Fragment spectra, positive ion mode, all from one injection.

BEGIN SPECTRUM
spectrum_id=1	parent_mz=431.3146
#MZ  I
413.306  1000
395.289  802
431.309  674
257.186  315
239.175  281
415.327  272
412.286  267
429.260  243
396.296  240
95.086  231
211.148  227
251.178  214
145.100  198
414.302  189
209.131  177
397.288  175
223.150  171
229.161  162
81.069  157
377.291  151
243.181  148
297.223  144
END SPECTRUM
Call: Fragments with one fitting formula: 145.100 C11H13+, 95.086 C7H11+. Retention time: 266 s.

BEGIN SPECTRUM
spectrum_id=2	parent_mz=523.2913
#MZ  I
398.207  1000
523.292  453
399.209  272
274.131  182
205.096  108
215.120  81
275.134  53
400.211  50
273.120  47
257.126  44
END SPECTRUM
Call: Ion formula probably C23H48NaO9S+. The call may need more than this one scan. Much of the strong signal is not assigned to this ion. Retention time: 266 s.

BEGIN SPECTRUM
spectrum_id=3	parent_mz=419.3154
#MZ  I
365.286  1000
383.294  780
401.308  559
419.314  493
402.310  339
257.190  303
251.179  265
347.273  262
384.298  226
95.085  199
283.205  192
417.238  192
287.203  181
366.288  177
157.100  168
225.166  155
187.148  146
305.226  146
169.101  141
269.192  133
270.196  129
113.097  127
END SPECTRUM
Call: Composition C26H43O4+; not identified further. Retention time: 266 s.

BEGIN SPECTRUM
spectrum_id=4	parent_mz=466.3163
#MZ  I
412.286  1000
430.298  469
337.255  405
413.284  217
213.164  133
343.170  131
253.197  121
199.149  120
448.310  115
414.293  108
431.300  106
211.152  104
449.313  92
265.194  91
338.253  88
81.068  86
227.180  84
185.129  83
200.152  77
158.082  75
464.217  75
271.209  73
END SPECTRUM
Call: Composition C26H44NO6+; not identified further. A better scan would help confirm this. Retention time: 267 s.

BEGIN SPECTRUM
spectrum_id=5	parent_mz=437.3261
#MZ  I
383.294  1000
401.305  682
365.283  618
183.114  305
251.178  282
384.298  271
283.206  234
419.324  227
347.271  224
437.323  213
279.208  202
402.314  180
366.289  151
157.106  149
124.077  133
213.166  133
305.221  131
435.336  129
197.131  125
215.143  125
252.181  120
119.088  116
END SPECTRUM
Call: Likely formula C26H44O5 ([M+H]+, ion C26H45O5+). Likely class: Steroids and steroid derivatives. Estimated probability 0.74. Retention time: 267 s.
Candidates for C26H44O5 [M+H]+, with the chance of each: 0.14 CCC1C(O)C2C3CCC(C(C)CCC(=O)O)C3(C)CC(O)C2C2(C)CCC(O)CC12 | 0.08 CCC1C(O)C2C(CC(O)C3(C)C(C(C)CCC(=O)O)CCC23)C2(C)CCC(O)CC12 | 0.08 CC(CC(C)C1CCC2C3C(O)C(C)C4CC(O)CCC4(C)C3CC(O)C12C)C(=O)O | 0.07 CC(CCCCC(=O)O)C1CCC2C3C(O)C(O)C4CC(O)CCC4(C)C3CCC12C | 0.05 CC(CC(O)C1CCO1)C1CCC2C3C(O)CC4CC(O)CCC4(C)C3CC(O)C12C | 0.58 none of these

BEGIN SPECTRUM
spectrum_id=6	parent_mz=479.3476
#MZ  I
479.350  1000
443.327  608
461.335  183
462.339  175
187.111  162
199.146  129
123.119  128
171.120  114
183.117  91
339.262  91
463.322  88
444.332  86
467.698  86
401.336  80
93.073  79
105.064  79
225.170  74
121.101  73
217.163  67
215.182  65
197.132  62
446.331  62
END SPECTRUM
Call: Composition C27H47N2O5+; not identified further. Retention time: 268 s.

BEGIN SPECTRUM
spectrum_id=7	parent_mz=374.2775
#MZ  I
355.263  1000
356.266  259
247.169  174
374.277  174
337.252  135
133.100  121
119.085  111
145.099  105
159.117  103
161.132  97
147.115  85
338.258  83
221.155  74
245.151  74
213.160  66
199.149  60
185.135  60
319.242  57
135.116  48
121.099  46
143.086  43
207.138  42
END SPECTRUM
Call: Fragments with one fitting formula: 159.117 C12H15+, 133.100 C10H13+, 119.085 C9H11+. Retention time: 268 s.

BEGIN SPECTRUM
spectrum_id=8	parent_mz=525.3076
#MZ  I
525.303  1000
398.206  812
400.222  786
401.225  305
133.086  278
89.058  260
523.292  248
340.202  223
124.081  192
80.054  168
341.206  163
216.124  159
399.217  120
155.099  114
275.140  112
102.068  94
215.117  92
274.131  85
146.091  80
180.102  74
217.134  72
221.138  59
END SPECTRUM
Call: Fragments with one fitting formula: 133.086 C6H13O3+. Commonly read as 133.086 (polyethylene glycol unit), though other structures fit. Retention time: 270 s.

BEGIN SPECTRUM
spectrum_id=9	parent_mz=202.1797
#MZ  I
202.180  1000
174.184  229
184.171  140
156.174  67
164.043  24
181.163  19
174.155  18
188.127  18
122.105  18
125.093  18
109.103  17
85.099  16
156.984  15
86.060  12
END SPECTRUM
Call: Composition C11H24NO2+; not identified further. A better scan would help confirm this. Retention time: 271 s.

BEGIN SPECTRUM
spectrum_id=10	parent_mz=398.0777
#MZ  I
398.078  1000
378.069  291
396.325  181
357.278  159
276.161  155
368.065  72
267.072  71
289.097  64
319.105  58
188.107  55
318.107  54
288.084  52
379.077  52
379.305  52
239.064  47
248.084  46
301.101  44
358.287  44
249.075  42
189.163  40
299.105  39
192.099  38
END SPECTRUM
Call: Ion formula probably C17H15F3N3O3S+. Retention time: 278 s.

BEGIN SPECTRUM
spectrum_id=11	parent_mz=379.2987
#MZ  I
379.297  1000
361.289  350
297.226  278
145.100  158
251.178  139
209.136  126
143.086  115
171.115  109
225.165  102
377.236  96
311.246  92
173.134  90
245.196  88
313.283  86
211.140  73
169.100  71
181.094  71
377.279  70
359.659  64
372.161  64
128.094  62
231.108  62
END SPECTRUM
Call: Ion formula probably C27H39O+. Retention time: 279 s.

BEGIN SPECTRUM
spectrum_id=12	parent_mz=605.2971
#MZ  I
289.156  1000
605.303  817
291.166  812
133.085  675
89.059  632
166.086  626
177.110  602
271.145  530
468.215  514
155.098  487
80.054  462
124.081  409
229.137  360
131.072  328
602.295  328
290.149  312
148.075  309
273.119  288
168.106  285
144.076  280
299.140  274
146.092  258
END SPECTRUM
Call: Fragments with one fitting formula: 144.076 C5H10N3O2+, 133.085 C6H13O3+, 89.059 C4H9O2+. Commonly read as 133.085 (polyethylene glycol unit), 89.059 (polyethylene glycol unit), though other structures fit. Retention time: 279 s.

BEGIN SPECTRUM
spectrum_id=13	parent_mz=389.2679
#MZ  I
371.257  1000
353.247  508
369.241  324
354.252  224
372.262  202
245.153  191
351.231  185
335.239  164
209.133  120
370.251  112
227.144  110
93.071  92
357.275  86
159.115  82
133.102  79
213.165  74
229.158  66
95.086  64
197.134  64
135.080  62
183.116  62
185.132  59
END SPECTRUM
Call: Tentatively 7-Ketodeoxycholic acid, CC(CCC(=O)O)C1CCC2C3C(=O)CC4CC(O)CCC4(C)C3CC(O)C12C (C24H38O5, [M+H-H2O]+). Likely class: Steroids and steroid derivatives. Estimated probability 0.65. Retention time: 279 s.
Candidates, with the chance of each: 0.65 7-Ketodeoxycholic acid, CC(CCC(=O)O)C1CCC2C3C(=O)CC4CC(O)CCC4(C)C3CC(O)C12C as [M+H-H2O]+ | 0.04 CC(CCC(=O)O)C1CCC2C3=CCC4CC(O)CCC4(C)C3=CC(O)C21C as [M+H]+ | 0.31 none of these

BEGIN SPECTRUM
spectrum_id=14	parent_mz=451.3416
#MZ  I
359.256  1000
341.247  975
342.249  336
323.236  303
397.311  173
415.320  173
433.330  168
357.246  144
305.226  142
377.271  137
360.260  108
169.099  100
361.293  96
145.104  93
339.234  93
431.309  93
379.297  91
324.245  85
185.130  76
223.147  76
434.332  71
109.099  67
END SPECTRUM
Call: Likely formula C27H46O5 ([M+H]+, ion C27H47O5+). Much of the strong signal is not assigned to this ion. Retention time: 281 s.

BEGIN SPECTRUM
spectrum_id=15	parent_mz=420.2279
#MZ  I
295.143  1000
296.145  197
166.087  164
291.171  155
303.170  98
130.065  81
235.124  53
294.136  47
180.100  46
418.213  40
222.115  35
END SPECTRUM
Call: Ion formula probably C25H30N3O3+. Estimated probability 0.61. Retention time: 281 s.

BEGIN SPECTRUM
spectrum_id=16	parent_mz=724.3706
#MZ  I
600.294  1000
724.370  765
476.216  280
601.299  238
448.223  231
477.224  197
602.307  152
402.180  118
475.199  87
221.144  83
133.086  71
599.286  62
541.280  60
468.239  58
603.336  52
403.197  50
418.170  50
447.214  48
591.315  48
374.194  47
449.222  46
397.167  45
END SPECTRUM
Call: Tentative formulas, best first: C40H54NO11+, score 0.17. Fragments with one fitting formula: 133.086 C6H13O3+. Retention time: 283 s.

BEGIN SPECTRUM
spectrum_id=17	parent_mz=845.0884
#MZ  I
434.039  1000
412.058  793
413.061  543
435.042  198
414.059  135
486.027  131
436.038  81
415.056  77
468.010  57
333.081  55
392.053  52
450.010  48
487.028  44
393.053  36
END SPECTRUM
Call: Ion formula probably C34H24F6N6NaO8S2+. Estimated probability 0.76. Retention time: 283 s.

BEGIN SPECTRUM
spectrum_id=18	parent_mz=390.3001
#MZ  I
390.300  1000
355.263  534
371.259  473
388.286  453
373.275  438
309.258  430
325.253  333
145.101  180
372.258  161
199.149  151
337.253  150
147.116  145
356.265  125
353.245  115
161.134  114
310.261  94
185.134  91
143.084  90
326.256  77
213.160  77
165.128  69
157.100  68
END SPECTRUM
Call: Composition C24H40NO3+; not identified further. A better scan would help confirm this. Estimated probability 0.96. Retention time: 287 s.

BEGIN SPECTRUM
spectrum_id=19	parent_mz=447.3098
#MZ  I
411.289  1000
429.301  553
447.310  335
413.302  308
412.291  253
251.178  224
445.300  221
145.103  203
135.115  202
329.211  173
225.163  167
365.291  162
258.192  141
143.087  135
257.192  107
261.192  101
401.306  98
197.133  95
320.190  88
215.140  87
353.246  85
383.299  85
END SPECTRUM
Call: Composition C27H43O5+; not identified further. Retention time: 287 s.

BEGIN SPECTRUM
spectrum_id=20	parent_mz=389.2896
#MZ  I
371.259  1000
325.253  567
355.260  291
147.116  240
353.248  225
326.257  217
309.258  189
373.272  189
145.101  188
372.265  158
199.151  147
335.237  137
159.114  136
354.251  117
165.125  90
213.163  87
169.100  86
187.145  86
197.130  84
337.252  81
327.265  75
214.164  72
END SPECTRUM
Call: Ion formula probably C24H38NO3+. The selected precursor is its M+1 isotope peak. Estimated probability 0.59. Retention time: 288 s.

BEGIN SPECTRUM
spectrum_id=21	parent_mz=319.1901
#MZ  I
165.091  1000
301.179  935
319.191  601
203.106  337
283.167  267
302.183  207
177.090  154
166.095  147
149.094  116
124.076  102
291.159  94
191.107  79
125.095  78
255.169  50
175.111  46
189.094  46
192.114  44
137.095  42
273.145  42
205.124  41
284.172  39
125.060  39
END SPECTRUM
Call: Likely formula C19H26O4 ([M+H]+, ion C19H27O4+). Estimated probability 0.86. Retention time: 288 s.
Candidates for C19H26O4 [M+H]+, with the chance of each: 0.11 Cc1c(C)c2c(c(C)c1O)C=CC(C)(CCCC(C)C(=O)O)O2 (in silico) | 0.89 none of these

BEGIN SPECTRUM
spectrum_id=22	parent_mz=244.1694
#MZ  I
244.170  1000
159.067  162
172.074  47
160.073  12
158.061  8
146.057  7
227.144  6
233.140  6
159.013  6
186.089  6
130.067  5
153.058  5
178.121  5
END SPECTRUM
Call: Likely formula C16H21NO ([M+H]+, ion C16H22NO+). A better scan would help confirm this. Estimated probability 0.78. Retention time: 288 s.

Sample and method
Source: Homo sapiens
Mass spectrometer: maXis impact HD
Sample: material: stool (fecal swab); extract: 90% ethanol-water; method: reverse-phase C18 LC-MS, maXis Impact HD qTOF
Data set: American Gut Phase 1 - Metabolomics
